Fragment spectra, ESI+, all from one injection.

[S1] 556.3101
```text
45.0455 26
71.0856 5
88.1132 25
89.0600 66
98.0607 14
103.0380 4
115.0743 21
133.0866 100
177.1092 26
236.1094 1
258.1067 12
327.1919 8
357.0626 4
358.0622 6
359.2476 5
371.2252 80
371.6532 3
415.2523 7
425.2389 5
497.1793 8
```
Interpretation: By mass alone: 98.0607 C5H8NO+, 89.0600 C4H9O2+. Possible markers: 89.0600 (polyethylene glycol unit). No confident formula. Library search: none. It comes off at 420 s.

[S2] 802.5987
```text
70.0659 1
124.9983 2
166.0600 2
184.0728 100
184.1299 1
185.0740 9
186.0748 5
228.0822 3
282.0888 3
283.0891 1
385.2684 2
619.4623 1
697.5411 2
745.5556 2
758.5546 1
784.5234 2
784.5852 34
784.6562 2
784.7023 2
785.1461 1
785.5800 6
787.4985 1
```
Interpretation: Likely the lipid PC 36:2;O (C44H84NO9P, [M+H]+). It comes off at 214 s.
Fragment ions: 784.5852 C44H83NO8P+ (loss of H2O); 184.0728 C5H15NO4P+

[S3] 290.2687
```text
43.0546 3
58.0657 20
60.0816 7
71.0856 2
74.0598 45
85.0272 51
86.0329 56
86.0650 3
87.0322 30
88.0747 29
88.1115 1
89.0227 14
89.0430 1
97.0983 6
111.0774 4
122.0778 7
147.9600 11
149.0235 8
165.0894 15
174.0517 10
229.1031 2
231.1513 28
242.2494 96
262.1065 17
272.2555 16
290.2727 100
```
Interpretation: By mass alone: 89.0227 C3H5O3+, 88.0747 C4H10NO+, 74.0598 C3H8NO+, 60.0816 C3H10N+, 58.0657 C3H8N+. No confident formula. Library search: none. It comes off at 325 s.

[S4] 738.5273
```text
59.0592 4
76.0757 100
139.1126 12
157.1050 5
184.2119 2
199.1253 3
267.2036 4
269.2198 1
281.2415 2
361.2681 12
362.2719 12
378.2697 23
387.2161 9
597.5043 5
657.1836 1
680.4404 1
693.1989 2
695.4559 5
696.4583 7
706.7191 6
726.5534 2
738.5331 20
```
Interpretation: By mass alone: 139.1126 C9H15O+, 76.0757 C3H10NO+. No confident formula. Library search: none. It comes off at 336 s.

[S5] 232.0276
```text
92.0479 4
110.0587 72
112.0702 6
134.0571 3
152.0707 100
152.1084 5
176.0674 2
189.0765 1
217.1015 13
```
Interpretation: [M+H]+ of C8H9NO5S, probably Paracetamol sulfate, CC(=O)Nc1ccc(OS(=O)(=O)O)cc1. Likely class: Organic sulfuric acids and derivatives. It comes off at 125 s.
Fragment ions: 152.0707 C8H10NO2+ (loss of SO3); 110.0587 C6H8NO+
Structure candidates for C8H9NO5S [M+H]+, most likely first: Paracetamol sulfate, CC(=O)Nc1ccc(OS(=O)(=O)O)cc1 (75%); none of these (25%)

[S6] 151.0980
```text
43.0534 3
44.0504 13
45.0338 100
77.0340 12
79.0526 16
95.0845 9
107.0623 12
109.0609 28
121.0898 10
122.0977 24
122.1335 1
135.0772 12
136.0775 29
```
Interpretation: By mass alone: 45.0338 C2H5O+, 44.0504 C2H6N+. No confident formula. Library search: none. It comes off at 80 s.

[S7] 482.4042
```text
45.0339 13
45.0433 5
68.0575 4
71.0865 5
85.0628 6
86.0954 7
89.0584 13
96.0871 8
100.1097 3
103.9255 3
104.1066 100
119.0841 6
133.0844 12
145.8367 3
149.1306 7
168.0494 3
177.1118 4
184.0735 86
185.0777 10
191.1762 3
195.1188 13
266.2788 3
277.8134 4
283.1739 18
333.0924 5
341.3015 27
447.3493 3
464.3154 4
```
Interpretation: By mass alone: 104.1066 C5H14NO+, 89.0584 C4H9O2+, 86.0954 C5H12N+, 45.0339 C2H5O+. Possible markers: 104.1066 (choline). No confident formula. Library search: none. It comes off at 84 s.

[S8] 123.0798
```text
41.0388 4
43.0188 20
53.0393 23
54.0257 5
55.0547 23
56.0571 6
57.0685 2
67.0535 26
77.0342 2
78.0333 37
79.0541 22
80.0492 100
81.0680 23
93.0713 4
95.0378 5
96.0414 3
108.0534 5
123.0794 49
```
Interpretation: The ion is C8H11O+. This scan alone may not settle the call. It comes off at 87 s.

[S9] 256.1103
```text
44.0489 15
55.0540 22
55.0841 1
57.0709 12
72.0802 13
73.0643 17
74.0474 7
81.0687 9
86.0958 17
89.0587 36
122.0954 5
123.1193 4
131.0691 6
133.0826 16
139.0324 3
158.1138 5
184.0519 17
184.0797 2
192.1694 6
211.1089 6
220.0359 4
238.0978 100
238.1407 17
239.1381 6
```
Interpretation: Tentatively hydroxybupropion, CC(NC(C)(C)CO)C(=O)c1cccc(Cl)c1 or a related isomer (C13H18ClNO2, [M+H]+). It comes off at 89 s.
Fragment ions: 238.0978 C13H17ClNO+ (loss of H2O); 184.0519 C9H11ClNO+ (loss of C4H8O); 122.0954 C8H12N+; 86.0958 C5H12N+; 81.0687 C6H9+; 73.0643 C4H9O+; 72.0802 C4H10N+; 57.0709 C4H9+; 55.0540 C4H7+; 44.0489 C2H6N+
Structure candidates for C13H18ClNO2 [M+H]+, most likely first: Radafaxine, CC1NC(C)(C)COC1(O)c1cccc(Cl)c1 (30%); hydroxybupropion, CC(NC(C)(C)CO)C(=O)c1cccc(Cl)c1 (24%); none of these (46%)

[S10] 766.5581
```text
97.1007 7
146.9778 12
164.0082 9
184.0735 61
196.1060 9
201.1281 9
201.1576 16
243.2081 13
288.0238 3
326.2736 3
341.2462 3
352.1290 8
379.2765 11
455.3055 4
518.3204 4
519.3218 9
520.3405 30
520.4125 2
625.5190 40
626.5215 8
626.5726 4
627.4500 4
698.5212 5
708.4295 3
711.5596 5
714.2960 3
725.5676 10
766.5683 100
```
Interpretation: Tentative composition C40H81NO10P+. It comes off at 471 s.
Fragment ions: 626.5726 C38H76NO5+; 520.3405 C26H51NO7P+; 352.1290 C17H23NO5P+; 201.1281 C14H17O+; 184.0735 C5H15NO4P+; 97.1007 C7H13+

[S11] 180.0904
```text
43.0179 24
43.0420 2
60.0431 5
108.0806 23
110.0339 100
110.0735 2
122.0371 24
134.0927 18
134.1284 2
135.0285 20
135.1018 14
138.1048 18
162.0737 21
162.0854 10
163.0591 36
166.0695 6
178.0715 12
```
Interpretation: By mass alone: 108.0806 C7H10N+, 60.0431 C2H6NO+, 43.0179 C2H3O+. No confident formula. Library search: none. It comes off at 493 s.

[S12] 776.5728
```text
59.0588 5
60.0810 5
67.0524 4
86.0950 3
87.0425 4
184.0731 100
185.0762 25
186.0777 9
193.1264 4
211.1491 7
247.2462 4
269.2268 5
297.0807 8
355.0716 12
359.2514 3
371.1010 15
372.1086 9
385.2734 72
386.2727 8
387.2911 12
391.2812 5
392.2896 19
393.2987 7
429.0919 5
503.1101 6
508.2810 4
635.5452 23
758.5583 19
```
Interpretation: Precursor loses H2O to 758.5583. By mass alone: 60.0810 C3H10N+. No confident formula. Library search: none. It comes off at 69 s.

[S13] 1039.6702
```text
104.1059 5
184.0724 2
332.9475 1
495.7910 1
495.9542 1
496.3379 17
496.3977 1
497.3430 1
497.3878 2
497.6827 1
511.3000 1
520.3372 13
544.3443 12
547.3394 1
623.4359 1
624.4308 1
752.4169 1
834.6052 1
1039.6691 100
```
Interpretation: The ion is C52H101N2O14P2+. Another ion of the same compound would help confirm this. It comes off at 71 s.

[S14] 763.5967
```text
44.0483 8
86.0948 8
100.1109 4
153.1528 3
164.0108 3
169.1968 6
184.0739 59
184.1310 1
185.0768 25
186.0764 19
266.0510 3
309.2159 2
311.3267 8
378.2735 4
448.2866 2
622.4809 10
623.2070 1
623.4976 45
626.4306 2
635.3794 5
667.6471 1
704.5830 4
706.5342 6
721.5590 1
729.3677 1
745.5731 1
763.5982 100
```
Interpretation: C41H84N2O8P+; most likely C41H83N2O8P as [M+H]+. No structure assigned. It comes off at 308 s.
Fragment ions: 763.5982 precursor; 706.5342 C38H77NO8P+ (loss of C3H7N); 623.4976 C34H72O7P+; 622.4809 C33H69NO7P+; 378.2735 C19H41NO4P+; 184.0739 C5H15NO4P+; 164.0108 C4H7NO4P+; 100.1109 C6H14N+; 44.0483 C2H6N+

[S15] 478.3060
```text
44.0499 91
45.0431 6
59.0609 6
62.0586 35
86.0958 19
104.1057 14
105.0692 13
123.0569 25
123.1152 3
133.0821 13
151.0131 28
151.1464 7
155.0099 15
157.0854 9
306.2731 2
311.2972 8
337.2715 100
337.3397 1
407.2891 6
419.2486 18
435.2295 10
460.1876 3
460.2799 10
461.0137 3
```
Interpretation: By mass alone: 105.0692 C8H9+, 104.1057 C5H14NO+, 86.0958 C5H12N+, 59.0609 C2H7N2+, 44.0499 C2H6N+. Possible markers: 86.0958 (leucine or isoleucine immonium). No confident formula. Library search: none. It comes off at 310 s.

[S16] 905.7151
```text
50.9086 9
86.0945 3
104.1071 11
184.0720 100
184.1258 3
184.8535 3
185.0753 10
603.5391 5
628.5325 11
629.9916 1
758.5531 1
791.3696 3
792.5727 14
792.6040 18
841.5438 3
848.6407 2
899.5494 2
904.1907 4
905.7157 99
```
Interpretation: Likely the lipid PC O-46:6 (C54H98NO7P, [M+H]+). What was isolated is the M+1 isotope of that ion. It comes off at 219 s.

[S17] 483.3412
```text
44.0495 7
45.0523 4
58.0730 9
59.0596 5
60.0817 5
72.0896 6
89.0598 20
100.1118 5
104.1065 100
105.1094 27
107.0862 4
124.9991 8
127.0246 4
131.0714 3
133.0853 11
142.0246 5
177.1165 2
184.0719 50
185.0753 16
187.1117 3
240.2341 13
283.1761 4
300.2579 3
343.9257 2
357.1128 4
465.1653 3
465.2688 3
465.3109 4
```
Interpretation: By mass alone: 104.1065 C5H14NO+, 100.1118 C6H14N+, 89.0598 C4H9O2+, 60.0817 C3H10N+, 59.0596 C2H7N2+, 44.0495 C2H6N+. Possible markers: 104.1065 (choline), 89.0598 (polyethylene glycol unit). No confident formula. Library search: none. It comes off at 496 s.

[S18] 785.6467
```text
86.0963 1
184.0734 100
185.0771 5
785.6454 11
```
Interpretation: Likely the lipid SM 40:2;O2 (C45H89N2O6P, [M+H]+). It comes off at 74 s.
Fragment ions: 785.6454 precursor; 184.0734 C5H15NO4P+

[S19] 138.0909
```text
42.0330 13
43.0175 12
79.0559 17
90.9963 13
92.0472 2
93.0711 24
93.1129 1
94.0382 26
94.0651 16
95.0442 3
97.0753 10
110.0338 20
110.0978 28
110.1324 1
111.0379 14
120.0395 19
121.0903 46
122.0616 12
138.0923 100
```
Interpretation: Tentative composition C8H12NO+. This scan alone may not settle the call. It comes off at 295 s.

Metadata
Organism: Homo sapiens
MS platform: 6545 Q-TOF LC/MS
Sample: dose: 10 uL injection
Study: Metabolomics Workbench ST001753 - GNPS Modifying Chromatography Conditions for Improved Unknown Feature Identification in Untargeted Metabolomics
